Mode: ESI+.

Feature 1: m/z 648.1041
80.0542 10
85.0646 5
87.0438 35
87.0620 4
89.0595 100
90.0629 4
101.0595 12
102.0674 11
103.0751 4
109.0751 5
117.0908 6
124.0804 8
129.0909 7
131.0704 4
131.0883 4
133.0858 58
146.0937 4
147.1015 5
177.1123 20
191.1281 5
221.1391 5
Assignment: Small ions: 147.1015 C7H15O3+, 129.0909 C7H13O2+, 117.0908 C6H13O2+, 101.0595 C5H9O2+, 89.0595 C4H9O2+, 87.0438 C4H7O2+, 85.0646 C5H9O+. Formula: undetermined. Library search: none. tR 8.7 min.

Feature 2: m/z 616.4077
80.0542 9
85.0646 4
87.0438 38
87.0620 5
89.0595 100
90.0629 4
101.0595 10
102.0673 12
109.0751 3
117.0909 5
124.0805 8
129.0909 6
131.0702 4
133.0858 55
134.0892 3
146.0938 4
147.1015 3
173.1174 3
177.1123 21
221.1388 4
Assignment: Formula candidates: C32H58NO10+ (79% of fragment height). The first would be C32H54O10 as [M+NH4]+. Assuming C32H58NO10+: fragment formulas: 177.1123 C8H17O4+, 131.0702 C6H11O3+, 129.0909 C7H13O2+, 117.0909 C6H13O2+, 101.0595 C5H9O2+, 89.0595 C4H9O2+, 87.0438 C4H7O2+, 85.0646 C5H9O+. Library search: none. tR 8.5 min.

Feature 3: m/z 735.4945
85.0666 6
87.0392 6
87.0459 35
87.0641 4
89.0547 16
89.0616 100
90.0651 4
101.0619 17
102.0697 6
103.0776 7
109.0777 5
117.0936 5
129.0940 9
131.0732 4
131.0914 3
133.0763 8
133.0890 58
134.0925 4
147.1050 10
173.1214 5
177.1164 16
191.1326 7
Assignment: Tentative composition C34H72NO15+. What was isolated is the M+1 isotope of that ion. tR 9.0 min.

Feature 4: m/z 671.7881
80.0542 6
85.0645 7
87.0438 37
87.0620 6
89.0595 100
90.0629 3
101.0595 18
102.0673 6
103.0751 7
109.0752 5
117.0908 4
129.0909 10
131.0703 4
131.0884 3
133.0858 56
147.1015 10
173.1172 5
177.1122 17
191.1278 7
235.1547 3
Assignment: Small ions: 147.1015 C7H15O3+, 129.0909 C7H13O2+, 101.0595 C5H9O2+, 89.0595 C4H9O2+, 87.0438 C4H7O2+. Formula: undetermined. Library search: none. tR 8.9 min.

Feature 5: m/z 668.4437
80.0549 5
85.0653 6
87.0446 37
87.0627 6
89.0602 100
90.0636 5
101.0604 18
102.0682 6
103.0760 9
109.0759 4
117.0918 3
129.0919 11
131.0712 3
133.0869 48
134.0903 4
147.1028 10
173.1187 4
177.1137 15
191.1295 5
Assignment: Tentative composition C29H66NO15+. This ion alone may not settle the call. tR 9.3 min.
Peaks: 85.0653 = C5H9O+ | 87.0446 = C4H7O2+ | 89.0602 = C4H9O2+ | 101.0604 = C5H9O2+ | 103.0760 = C5H11O2+ | 129.0919 = C7H13O2+

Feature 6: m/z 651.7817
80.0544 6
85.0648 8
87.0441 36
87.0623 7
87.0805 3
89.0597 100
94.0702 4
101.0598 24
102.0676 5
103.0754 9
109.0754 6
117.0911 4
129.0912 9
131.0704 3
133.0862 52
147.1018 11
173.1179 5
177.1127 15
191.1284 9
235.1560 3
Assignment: Small ions: 147.1018 C7H15O3+, 129.0912 C7H13O2+, 109.0754 C6H9N2+, 103.0754 C5H11O2+, 101.0598 C5H9O2+, 89.0597 C4H9O2+, 87.0441 C4H7O2+, 85.0648 C5H9O+. Formula: undetermined. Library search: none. tR 9.3 min.

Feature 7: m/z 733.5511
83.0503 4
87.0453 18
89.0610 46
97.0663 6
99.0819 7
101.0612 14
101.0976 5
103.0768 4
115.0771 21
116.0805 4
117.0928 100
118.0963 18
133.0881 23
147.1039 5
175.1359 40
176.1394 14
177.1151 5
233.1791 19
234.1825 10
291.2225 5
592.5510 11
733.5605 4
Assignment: Composition C36H78NO13+; not identified further. What was isolated is the M+1 isotope of that ion. tR 9.6 min.

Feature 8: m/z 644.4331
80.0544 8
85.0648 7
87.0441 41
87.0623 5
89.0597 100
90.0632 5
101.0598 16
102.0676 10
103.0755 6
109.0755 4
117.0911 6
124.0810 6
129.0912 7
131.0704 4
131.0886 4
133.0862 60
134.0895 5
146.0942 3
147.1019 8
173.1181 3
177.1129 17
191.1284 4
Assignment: Small ions: 147.1019 C7H15O3+, 129.0912 C7H13O2+, 117.0911 C6H13O2+, 103.0755 C5H11O2+, 101.0598 C5H9O2+, 89.0597 C4H9O2+, 87.0441 C4H7O2+, 85.0648 C5H9O+. Formula: undetermined. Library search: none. tR 9.0 min.

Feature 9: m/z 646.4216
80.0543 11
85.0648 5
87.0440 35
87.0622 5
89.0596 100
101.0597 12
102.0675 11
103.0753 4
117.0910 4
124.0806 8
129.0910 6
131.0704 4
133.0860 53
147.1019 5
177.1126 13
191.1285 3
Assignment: Small ions: 147.1019 C7H15O3+, 129.0910 C7H13O2+, 101.0597 C5H9O2+, 89.0596 C4H9O2+, 87.0440 C4H7O2+, 85.0648 C5H9O+. Formula: undetermined. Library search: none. tR 8.5 min.

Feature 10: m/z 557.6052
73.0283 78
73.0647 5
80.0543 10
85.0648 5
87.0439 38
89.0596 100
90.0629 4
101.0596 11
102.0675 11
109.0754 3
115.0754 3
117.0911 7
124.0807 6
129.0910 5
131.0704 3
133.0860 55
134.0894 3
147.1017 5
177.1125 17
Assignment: Small ions: 129.0910 C7H13O2+, 117.0911 C6H13O2+, 101.0596 C5H9O2+, 89.0596 C4H9O2+, 87.0439 C4H7O2+, 73.0283 C3H5O2+. Formula: undetermined. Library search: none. tR 8.4 min.

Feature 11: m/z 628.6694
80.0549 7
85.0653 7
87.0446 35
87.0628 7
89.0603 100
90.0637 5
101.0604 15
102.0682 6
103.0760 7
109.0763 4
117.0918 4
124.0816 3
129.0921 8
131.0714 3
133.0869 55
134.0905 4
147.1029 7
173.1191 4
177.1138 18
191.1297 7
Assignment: Small ions: 103.0760 C5H11O2+, 101.0604 C5H9O2+, 89.0603 C4H9O2+, 87.0446 C4H7O2+, 85.0653 C5H9O+. Formula: undetermined. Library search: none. tR 9.0 min.

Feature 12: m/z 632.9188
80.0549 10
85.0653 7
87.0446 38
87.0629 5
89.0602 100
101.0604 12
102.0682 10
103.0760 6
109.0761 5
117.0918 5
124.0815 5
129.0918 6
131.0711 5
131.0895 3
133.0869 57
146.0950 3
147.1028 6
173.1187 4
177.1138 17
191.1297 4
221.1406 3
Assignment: Small ions: 109.0761 C6H9N2+, 103.0760 C5H11O2+, 101.0604 C5H9O2+, 89.0602 C4H9O2+, 87.0446 C4H7O2+, 85.0653 C5H9O+. Formula: undetermined. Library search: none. tR 8.7 min.

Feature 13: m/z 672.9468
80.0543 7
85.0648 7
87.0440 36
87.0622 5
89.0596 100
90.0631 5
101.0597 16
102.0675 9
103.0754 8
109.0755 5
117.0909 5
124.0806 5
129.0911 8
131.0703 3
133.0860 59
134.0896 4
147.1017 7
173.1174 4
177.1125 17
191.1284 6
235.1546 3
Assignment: Small ions: 147.1017 C7H15O3+, 129.0911 C7H13O2+, 117.0909 C6H13O2+, 109.0755 C6H9N2+, 103.0754 C5H11O2+, 101.0597 C5H9O2+, 89.0596 C4H9O2+, 87.0440 C4H7O2+, 85.0648 C5H9O+. Formula: undetermined. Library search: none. tR 9.0 min.

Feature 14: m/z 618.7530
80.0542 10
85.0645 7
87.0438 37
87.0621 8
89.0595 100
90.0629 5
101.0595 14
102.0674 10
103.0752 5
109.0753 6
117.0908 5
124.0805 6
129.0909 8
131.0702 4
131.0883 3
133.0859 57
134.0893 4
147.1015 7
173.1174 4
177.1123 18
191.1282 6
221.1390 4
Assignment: Small ions: 147.1015 C7H15O3+, 129.0909 C7H13O2+, 103.0752 C5H11O2+, 101.0595 C5H9O2+, 89.0595 C4H9O2+, 87.0438 C4H7O2+. Formula: undetermined. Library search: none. tR 8.6 min.

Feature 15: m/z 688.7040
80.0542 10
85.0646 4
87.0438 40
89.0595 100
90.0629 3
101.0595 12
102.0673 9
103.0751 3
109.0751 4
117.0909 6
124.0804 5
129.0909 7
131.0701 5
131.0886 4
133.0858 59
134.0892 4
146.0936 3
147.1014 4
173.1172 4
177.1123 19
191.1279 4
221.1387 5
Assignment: Small ions: 129.0909 C7H13O2+, 117.0909 C6H13O2+, 101.0595 C5H9O2+, 89.0595 C4H9O2+, 87.0438 C4H7O2+. Formula: undetermined. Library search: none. tR 8.5 min.

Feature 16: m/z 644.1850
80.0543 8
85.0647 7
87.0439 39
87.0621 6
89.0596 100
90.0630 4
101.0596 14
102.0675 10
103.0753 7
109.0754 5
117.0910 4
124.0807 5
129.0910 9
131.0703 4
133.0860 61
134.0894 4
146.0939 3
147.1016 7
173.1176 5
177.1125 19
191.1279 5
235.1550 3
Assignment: Small ions: 147.1016 C7H15O3+, 129.0910 C7H13O2+, 103.0753 C5H11O2+, 101.0596 C5H9O2+, 89.0596 C4H9O2+, 87.0439 C4H7O2+, 85.0647 C5H9O+. Formula candidates: C27H34NO17+ (80% of fragment height). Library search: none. tR 9.0 min.

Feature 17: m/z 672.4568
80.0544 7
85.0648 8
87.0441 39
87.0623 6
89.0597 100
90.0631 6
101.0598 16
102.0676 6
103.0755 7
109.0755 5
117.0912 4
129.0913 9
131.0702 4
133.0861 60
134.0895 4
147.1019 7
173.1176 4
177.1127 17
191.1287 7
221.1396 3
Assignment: Small ions: 147.1019 C7H15O3+, 129.0913 C7H13O2+, 109.0755 C6H9N2+, 103.0755 C5H11O2+, 101.0598 C5H9O2+, 89.0597 C4H9O2+, 87.0441 C4H7O2+, 85.0648 C5H9O+. Formula candidates: C32H66NO13+ (80% of fragment height). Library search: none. tR 8.9 min.

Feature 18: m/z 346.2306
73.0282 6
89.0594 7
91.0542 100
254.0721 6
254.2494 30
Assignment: Small ions: 91.0542 C7H7+, 89.0594 C4H9O2+, 73.0282 C3H5O2+. Formula: undetermined. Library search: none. tR 8.4 min.

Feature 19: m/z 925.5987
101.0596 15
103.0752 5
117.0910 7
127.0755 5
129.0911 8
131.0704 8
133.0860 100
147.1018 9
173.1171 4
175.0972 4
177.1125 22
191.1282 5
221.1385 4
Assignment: Small ions: 147.1018 C7H15O3+, 131.0704 C6H11O3+, 129.0911 C7H13O2+, 127.0755 C7H11O2+, 117.0910 C6H13O2+, 101.0596 C5H9O2+. Formula: undetermined. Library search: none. tR 8.4 min.

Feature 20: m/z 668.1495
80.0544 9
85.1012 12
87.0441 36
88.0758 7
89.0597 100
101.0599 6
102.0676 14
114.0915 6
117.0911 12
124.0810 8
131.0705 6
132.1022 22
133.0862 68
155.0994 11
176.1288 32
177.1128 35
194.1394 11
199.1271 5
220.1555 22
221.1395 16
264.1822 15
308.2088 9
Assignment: Small ions: 132.1022 C6H14NO2+, 131.0705 C6H11O3+, 117.0911 C6H13O2+, 114.0915 C6H12NO+, 101.0599 C5H9O2+, 89.0597 C4H9O2+, 88.0758 C4H10NO+, 87.0441 C4H7O2+, 85.1012 C6H13+. Formula: undetermined. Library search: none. tR 9.7 min.

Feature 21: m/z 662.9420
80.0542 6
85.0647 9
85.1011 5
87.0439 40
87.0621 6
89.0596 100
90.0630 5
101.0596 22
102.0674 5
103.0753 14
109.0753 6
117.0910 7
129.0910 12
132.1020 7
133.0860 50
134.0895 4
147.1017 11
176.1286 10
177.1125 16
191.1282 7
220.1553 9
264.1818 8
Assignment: Small ions: 147.1017 C7H15O3+, 132.1020 C6H14NO2+, 129.0910 C7H13O2+, 117.0910 C6H13O2+, 103.0753 C5H11O2+, 101.0596 C5H9O2+, 89.0596 C4H9O2+, 87.0439 C4H7O2+, 85.1011 C6H13+, 85.0647 C5H9O+. Formula: undetermined. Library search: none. tR 9.6 min.

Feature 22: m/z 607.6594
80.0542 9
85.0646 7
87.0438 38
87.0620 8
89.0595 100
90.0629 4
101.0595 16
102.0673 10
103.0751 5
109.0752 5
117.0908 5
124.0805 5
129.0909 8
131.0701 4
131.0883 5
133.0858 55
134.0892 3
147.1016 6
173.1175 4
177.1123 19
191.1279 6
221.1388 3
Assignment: Small ions: 147.1016 C7H15O3+, 129.0909 C7H13O2+, 101.0595 C5H9O2+, 89.0595 C4H9O2+, 87.0438 C4H7O2+. Formula: undetermined. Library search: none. tR 8.8 min.

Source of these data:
Organism: Escherichia coli
Instrument: Orbitrap ID-X
Sample metadata: method: Orbitrap ID-X LC-MS/MS; extract: XAD resin
Title: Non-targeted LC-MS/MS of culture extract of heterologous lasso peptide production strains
